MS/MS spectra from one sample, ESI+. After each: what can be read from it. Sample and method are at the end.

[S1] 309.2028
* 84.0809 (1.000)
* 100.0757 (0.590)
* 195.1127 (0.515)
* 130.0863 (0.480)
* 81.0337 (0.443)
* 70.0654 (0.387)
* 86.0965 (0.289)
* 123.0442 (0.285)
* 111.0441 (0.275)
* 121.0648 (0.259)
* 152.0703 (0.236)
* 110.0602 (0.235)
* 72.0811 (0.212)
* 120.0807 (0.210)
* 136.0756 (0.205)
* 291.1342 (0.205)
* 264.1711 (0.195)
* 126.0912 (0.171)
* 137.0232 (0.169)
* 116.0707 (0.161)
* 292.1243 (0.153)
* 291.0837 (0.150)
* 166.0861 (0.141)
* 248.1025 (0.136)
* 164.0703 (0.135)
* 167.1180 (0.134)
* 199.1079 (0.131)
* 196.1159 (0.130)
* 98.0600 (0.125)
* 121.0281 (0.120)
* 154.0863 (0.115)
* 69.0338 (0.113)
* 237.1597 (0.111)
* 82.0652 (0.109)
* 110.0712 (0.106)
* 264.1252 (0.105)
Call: By mass alone: 116.0707 C5H10NO2+, 86.0965 C5H12N+, 84.0809 C5H10N+, 82.0652 C5H8N+, 72.0811 C4H10N+, 70.0654 C4H8N+, 69.0338 C4H5O+. Often a marker: 86.0965 (leucine or isoleucine immonium), 84.0809 (lysine or pipecolate immonium), 70.0654 (proline immonium); isomers are possible. RT = 32 s

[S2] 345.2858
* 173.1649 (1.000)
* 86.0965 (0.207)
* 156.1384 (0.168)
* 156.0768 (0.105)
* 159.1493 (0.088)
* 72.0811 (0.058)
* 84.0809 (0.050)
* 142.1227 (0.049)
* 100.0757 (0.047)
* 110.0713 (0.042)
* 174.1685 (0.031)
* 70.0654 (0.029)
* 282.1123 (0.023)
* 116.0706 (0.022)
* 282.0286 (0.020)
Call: Tentative formulas, best first: C17H37N4O3+ (91% of fragment height). By mass alone: 86.0965 C5H12N+, 84.0809 C5H10N+, 72.0811 C4H10N+. Often a marker: 86.0965 (leucine or isoleucine immonium); isomers are possible. RT = 33 s

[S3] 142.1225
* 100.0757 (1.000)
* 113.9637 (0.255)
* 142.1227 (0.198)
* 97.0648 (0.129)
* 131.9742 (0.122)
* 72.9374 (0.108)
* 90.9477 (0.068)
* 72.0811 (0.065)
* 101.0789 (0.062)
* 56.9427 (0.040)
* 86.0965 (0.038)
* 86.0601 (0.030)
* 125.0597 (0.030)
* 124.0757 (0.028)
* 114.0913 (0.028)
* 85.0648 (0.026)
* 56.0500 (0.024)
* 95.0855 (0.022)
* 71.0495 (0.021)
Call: C8H16NO+; most likely C8H15NO as [M+H]+. No structure assigned. Confidence 0.82. RT = 34 s.
Fragment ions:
m/z 142.1227 C8H16NO+ precursor
m/z 100.0757 C5H10NO+ (C3H6 lost)
m/z 97.0648 C6H9O+ (C2H7N lost)
m/z 72.0811 C4H10N+ (C4H6O lost)

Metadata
Sample origin: Homo sapiens
MS platform: Q Exactive
Preparation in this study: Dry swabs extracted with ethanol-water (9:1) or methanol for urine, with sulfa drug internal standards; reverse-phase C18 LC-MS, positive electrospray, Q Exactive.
This injection: method: C18 positive ESI, Q Exactive; extract: ethanol-water (9:1); material: feces; clinical group: healthy
Project: Amerindians UrbanizationGradient
